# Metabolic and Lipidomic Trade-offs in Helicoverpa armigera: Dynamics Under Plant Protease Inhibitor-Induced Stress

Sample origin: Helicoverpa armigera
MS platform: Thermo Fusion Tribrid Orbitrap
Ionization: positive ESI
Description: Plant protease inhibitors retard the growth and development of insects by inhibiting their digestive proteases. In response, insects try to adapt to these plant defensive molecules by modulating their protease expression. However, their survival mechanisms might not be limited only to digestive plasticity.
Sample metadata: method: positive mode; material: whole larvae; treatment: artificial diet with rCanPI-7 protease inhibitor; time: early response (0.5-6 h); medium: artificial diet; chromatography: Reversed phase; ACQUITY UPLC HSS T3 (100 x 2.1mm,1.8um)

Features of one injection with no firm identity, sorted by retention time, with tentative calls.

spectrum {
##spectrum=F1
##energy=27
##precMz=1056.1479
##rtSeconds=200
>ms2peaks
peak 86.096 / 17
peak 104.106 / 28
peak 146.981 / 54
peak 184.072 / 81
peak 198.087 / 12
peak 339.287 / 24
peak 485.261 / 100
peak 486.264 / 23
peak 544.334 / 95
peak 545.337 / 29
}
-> By mass alone: 104.106 C5H14NO+, 86.096 C5H12N+. Often a marker: 104.106 (choline); isomers are possible. The spectrum may be mixed.

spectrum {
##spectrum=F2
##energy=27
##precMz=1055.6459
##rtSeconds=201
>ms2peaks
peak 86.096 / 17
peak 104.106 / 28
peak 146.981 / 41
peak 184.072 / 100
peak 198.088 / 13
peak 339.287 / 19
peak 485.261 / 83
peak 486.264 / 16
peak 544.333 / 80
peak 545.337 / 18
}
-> By mass alone: 104.106 C5H14NO+, 86.096 C5H12N+. Often a marker: 104.106 (choline); isomers are possible. The spectrum may be mixed.

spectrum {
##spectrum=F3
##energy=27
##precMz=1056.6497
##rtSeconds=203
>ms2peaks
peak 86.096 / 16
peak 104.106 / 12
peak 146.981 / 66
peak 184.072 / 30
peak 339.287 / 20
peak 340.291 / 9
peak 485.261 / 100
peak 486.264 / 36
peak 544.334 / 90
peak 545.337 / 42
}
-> By mass alone: 104.106 C5H14NO+, 86.096 C5H12N+. The spectrum may be mixed.
